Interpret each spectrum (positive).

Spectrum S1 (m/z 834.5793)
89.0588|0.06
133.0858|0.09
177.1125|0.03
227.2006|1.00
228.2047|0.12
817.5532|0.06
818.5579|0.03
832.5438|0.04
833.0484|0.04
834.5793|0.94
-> [M+NH4]+ of C40H80O16; probably CCCCCCCCCCCC(=O)OCCOCCOCCOCCOCCOCCOCCOCCOCCOCCOCCOCCOCCOCCO or a near isomer. Likely class: Fatty Acyls. Estimated probability 0.76. tR 372 s.
Chance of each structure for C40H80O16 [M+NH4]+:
  CCCCCCCCCCCC(=O)OCCOCCOCCOCCOCCOCCOCCOCCOCCOCCOCCOCCOCCOCCO, p=0.76
  none of these, p=0.24
Peaks:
  834.5793 = C40H84NO16+ (precursor)
  817.5532 = C40H81O16+ (NH3 lost)
  227.2006 = C14H27O2+
  133.0858 = C6H13O3+
  89.0588 = C4H9O2+

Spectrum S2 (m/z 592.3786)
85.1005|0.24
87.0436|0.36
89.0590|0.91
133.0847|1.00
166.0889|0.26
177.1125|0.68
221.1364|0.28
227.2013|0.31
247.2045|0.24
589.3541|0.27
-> Low-mass fragments fit 89.0590 C4H9O2+, 87.0436 C4H7O2+, 85.1005 C6H13+. Often a marker: 89.0590 (polyethylene glycol unit); isomers are possible. tR 370 s.

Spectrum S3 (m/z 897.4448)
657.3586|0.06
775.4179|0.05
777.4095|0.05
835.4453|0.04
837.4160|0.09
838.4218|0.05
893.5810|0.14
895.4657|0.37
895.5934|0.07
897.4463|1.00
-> Tentative composition C43H70NaO18+. This scan alone may not settle the call. tR 392 s.

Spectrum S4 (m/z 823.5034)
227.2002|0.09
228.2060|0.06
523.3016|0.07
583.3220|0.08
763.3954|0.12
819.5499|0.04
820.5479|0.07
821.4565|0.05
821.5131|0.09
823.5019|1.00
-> Ion formula C39H76NaO16+; adduct and structure open. This ion alone may not settle the call. tR 396 s.

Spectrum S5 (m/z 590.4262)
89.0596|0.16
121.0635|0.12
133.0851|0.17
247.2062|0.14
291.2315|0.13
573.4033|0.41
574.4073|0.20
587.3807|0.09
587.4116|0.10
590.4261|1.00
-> Ion formula C31H60NO9+; adduct and structure open. This scan alone may not settle the call. tR 386 s.

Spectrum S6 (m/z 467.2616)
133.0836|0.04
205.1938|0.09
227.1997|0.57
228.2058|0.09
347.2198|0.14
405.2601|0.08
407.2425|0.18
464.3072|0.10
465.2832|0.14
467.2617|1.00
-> Likely formula C23H40O8 ([M+Na]+, ion C23H40NaO8+). Estimated probability 0.80. tR 383 s.
Peaks:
  467.2617 = C23H40NaO8+ (precursor)
  407.2425 = C23H35O6+ (H5NaO2 lost)
  405.2601 = C22H38NaO5+ (CH2O3 lost)
  227.1997 = C14H27O2+
  205.1938 = C15H25+

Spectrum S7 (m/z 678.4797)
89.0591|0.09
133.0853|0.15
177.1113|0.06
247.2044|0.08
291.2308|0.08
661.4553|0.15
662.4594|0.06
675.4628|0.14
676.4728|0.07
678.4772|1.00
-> Likely formula C35H64O11 ([M+NH4]+, ion C35H68NO11+). tR 383 s.

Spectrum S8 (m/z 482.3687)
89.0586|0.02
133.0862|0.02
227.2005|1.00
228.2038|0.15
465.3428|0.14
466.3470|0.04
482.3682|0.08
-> [M+NH4]+ of C24H48O8; probably CCCCCCCCCCCC(=O)OCCOCCOCCOCCOCCOCCO or a near isomer. Estimated probability 0.77. tR 380 s.
Chance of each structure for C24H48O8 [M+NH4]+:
  CCCCCCCCCCCC(=O)OCCOCCOCCOCCOCCOCCO, p=0.77
  none of these, p=0.23
Peaks:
  482.3682 = C24H52NO8+ (precursor)
  465.3428 = C24H49O8+ (NH3 lost)
  227.2005 = C14H27O2+

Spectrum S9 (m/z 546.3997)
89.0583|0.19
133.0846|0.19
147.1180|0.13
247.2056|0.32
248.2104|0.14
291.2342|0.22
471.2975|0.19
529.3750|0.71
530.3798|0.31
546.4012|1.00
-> Ion formula C29H56NO8+; adduct and structure open. This scan alone may not settle the call. Estimated probability 0.93. tR 385 s.
Chance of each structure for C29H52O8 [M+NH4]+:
  CCCCCCCCCc1ccc(OCCOCCOCCOCCOCCOCCOCCO)cc1, p=0.31
  CC(C)CCCCCCc1ccc(OCCOCCOCCOCCOCCOCCOCCO)cc1, p=0.06
  none of these, p=0.63
Peaks:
  546.4012 = C29H56NO8+ (precursor)
  529.3750 = C29H53O8+ (NH3 lost)
  247.2056 = C17H27O+

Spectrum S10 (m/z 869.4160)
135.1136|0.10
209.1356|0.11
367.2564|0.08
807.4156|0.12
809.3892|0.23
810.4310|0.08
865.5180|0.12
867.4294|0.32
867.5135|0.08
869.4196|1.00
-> Unassigned. tR 391 s.

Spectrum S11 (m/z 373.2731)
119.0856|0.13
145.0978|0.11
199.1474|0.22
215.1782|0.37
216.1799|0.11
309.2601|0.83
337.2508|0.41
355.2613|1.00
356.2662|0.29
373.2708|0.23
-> Ion formula C24H37O3+; adduct and structure open. This scan alone may not settle the call. Estimated probability 0.98. tR 395 s.
Peaks:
  373.2708 = C24H37O3+ (precursor)
  355.2613 = C24H35O2+ (H2O lost)
  337.2508 = C24H33O+ (2 H2O lost)
  215.1782 = C16H23+
  199.1474 = C15H19+
  119.0856 = C9H11+

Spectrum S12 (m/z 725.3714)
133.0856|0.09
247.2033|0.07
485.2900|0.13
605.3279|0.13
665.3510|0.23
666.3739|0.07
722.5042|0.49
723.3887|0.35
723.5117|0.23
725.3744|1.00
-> Tentative composition C35H58NaO14+. This scan alone may not settle the call. tR 384 s.

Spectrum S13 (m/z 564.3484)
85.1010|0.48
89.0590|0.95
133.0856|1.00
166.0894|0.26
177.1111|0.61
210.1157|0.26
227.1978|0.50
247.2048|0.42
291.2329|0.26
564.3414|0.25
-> Low-mass fragments fit 89.0590 C4H9O2+, 85.1010 C6H13+. Often a marker: 89.0590 (polyethylene glycol unit); isomers are possible. tR 370 s.

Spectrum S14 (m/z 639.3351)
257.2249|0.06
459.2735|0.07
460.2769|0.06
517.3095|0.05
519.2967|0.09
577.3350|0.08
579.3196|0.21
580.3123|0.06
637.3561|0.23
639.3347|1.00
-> Tentative composition C31H52NaO12+. Estimated probability 0.58. tR 393 s.
Peaks:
  639.3347 = C31H52NaO12+ (precursor)
  577.3350 = C30H50NaO9+ (CH2O3 lost)
  519.2967 = C29H43O8+
  517.3095 = C28H46NaO7+
  460.2769 = C25H41NaO6+•
  459.2735 = C25H40NaO6+

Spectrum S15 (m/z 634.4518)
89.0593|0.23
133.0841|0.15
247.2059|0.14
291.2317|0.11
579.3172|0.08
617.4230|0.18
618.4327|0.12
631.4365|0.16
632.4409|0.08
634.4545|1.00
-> Ion formula C33H64NO10+; adduct and structure open. This scan alone may not settle the call. tR 383 s.

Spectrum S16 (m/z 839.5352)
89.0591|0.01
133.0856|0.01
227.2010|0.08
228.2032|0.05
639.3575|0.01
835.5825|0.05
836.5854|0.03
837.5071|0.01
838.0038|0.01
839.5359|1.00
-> [M+Na]+ of C40H80O16; a weak lead is CCCCCCCCCCCC(=O)OCCOCCOCCOCCOCCOCCOCCOCCOCCOCCOCCOCCOCCOCCO or something close to it. tR 373 s.

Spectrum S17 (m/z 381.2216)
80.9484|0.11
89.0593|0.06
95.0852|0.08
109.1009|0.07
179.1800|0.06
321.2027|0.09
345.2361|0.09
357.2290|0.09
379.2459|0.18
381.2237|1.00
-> Low-mass fragments fit 109.1009 C8H13+, 95.0852 C7H11+, 89.0593 C4H9O2+. Often a marker: 89.0593 (polyethylene glycol unit); isomers are possible. tR 390 s.

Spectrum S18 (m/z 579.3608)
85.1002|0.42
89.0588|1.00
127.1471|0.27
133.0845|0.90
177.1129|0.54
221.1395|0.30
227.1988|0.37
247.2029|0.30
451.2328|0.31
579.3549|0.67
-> Low-mass fragments fit 127.1471 C9H19+, 89.0588 C4H9O2+, 85.1002 C6H13+. Often a marker: 89.0588 (polyethylene glycol unit); isomers are possible. tR 370 s.

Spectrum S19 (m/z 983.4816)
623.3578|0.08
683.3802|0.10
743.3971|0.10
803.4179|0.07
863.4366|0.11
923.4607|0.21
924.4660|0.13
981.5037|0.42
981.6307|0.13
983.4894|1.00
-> Losses from the precursor: C2H4O2 to 923.4607, C6H12O6 to 803.4179. tR 397 s.

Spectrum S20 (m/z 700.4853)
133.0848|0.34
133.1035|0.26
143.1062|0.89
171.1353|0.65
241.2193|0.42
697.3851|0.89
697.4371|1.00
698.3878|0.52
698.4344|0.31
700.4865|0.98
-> Tentative composition C34H70NO13+. This scan alone may not settle the call. Some main peaks are unassigned, so the spectrum may be mixed. tR 394 s.

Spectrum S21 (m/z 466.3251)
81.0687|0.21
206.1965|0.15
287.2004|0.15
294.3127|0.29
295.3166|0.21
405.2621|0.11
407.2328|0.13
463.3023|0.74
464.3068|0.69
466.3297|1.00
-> Unknown. tR 393 s.

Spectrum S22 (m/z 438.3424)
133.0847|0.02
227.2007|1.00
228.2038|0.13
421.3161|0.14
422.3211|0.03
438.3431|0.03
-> [M+NH4]+ of C22H44O7; probably CCCCCCCCCCCC(=O)OCCOCCOCCOCCOCCO or a near isomer. Likely class: Fatty Acyls. Estimated probability 0.75. tR 380 s.
Chance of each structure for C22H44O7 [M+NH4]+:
  CCCCCCCCCCCC(=O)OCCOCCOCCOCCOCCO, p=0.75
  none of these, p=0.25
Peaks:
  438.3431 = C22H48NO7+ (precursor)
  421.3161 = C22H45O7+ (NH3 lost)
  227.2007 = C14H27O2+

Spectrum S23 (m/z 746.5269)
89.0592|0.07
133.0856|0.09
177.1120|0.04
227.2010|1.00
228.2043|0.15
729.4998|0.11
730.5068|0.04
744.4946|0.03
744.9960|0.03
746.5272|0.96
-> [M+NH4]+ of C36H72O14; probably CCCCCCCCCCCC(=O)OCCOCCOCCOCCOCCOCCOCCOCCOCCOCCOCCOCCO or a near isomer. Likely class: Fatty Acyls. Estimated probability 0.72. tR 373 s.
Chance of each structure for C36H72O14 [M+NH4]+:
  CCCCCCCCCCCC(=O)OCCOCCOCCOCCOCCOCCOCCOCCOCCOCCOCCOCCO, p=0.72
  none of these, p=0.28
Peaks:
  746.5272 = C36H76NO14+ (precursor)
  729.4998 = C36H73O14+ (NH3 lost)
  227.2010 = C14H27O2+
  177.1120 = C8H17O4+
  133.0856 = C6H13O3+
  89.0592 = C4H9O2+

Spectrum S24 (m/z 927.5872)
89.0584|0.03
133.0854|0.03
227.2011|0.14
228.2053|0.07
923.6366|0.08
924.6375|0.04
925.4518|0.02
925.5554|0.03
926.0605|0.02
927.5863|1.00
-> Tentative composition C44H88NaO18+. This scan alone may not settle the call. tR 371 s.

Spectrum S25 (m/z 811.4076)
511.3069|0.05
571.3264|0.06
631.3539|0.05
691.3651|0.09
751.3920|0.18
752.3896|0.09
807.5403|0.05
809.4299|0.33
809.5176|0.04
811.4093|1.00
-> Tentative composition C41H63O16+. This scan alone may not settle the call. tR 390 s.

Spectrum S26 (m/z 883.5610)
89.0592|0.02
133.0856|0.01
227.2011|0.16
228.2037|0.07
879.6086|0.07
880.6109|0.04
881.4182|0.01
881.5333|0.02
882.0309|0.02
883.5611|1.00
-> [M+Na]+ of C42H84O17; a weak lead is CCCCCCCCCCCC(=O)OCCOCCOCCOCCOCCOCCOCCOCCOCCOCCOCCOCCOCCOCCOCCO or something close to it. tR 372 s.

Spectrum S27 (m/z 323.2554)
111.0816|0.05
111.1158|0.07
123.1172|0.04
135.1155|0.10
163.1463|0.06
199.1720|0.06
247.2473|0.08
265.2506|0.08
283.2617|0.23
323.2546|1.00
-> Tentative composition C18H36NaO3+. Estimated probability 0.85. tR 389 s.
Peaks:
  323.2546 = C18H36NaO3+ (precursor)
  283.2617 = C18H35O2+ (HNaO lost)
  123.1172 = C9H15+
  111.1158 = C8H15+

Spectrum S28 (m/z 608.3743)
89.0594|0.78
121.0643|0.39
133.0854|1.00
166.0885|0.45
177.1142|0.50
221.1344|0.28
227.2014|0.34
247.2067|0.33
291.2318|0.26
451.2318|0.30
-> Low-mass fragments fit 89.0594 C4H9O2+. Often a marker: 89.0594 (polyethylene glycol unit); isomers are possible. tR 370 s.

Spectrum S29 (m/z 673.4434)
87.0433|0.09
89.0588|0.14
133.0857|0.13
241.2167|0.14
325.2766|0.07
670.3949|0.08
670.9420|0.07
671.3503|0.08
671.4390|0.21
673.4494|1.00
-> Low-mass fragments fit 89.0588 C4H9O2+, 87.0433 C4H7O2+. Often a marker: 89.0588 (polyethylene glycol unit); isomers are possible. tR 392 s.

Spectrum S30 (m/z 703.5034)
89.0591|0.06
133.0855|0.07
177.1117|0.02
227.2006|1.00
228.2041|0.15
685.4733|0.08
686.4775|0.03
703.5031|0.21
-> Likely formula C34H68O13 ([M+NH4]+, ion C34H72NO13+). What was isolated is the M+1 isotope of that ion. Estimated probability 0.74. tR 374 s.

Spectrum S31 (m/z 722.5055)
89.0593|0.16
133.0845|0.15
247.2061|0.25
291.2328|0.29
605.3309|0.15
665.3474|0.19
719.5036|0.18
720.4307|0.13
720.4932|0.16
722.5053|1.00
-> Ion formula C37H72NO12+; adduct and structure open. This scan alone may not settle the call. tR 383 s.

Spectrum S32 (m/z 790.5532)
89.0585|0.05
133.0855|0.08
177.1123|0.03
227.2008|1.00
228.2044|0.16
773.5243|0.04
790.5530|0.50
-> [M+NH4]+ of C38H76O15; probably CCCCCCCCCCCC(=O)OCCOCCOCCOCCOCCOCCOCCOCCOCCOCCOCCOCCOCCO or a near isomer. Likely class: Fatty Acyls. Estimated probability 0.74. tR 373 s.
Chance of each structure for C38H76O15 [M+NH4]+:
  CCCCCCCCCCCC(=O)OCCOCCOCCOCCOCCOCCOCCOCCOCCOCCOCCOCCOCCO, p=0.74
  none of these, p=0.26
Peaks:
  790.5530 = C38H80NO15+ (precursor)
  773.5243 = C38H77O15+ (NH3 lost)
  227.2008 = C14H27O2+
  133.0855 = C6H13O3+

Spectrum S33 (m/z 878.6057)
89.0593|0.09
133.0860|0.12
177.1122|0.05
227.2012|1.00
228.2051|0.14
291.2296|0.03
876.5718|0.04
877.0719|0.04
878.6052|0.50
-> [M+NH4]+ of C42H84O17; probably CCCCCCCCCCCC(=O)OCCOCCOCCOCCOCCOCCOCCOCCOCCOCCOCCOCCOCCOCCOCCO or a near isomer. Likely class: Fatty Acyls. Estimated probability 0.76. tR 371 s.
Chance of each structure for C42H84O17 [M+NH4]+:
  CCCCCCCCCCCC(=O)OCCOCCOCCOCCOCCOCCOCCOCCOCCOCCOCCOCCOCCOCCOCCO, p=0.76
  none of these, p=0.24
Peaks:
  878.6052 = C42H88NO17+ (precursor)
  227.2012 = C14H27O2+
  177.1122 = C8H17O4+
  133.0860 = C6H13O3+
  89.0593 = C4H9O2+

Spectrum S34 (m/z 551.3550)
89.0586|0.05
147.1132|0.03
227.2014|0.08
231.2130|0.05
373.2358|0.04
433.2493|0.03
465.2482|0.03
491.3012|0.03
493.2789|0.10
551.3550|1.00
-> Tentative composition C31H51O8+. This scan alone may not settle the call. Estimated probability 0.74. tR 385 s.
Peaks:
  551.3550 = C31H51O8+ (precursor)
  493.2789 = C27H41O8+ (C4H10 lost)
  491.3012 = C28H43O7+ (C3H8O lost)
  465.2482 = C25H37O8+ (C6H14 lost)
  373.2358 = C23H33O4+
  227.2014 = C14H27O2+

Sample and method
Organism or sample type: Homo sapiens
MS platform: maXis impact HD
Study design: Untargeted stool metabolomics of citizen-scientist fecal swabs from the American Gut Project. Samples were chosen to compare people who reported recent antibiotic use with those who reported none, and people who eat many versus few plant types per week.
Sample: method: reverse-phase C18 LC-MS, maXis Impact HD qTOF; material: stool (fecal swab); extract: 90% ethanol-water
Project: American Gut Phase 1 - Metabolomics
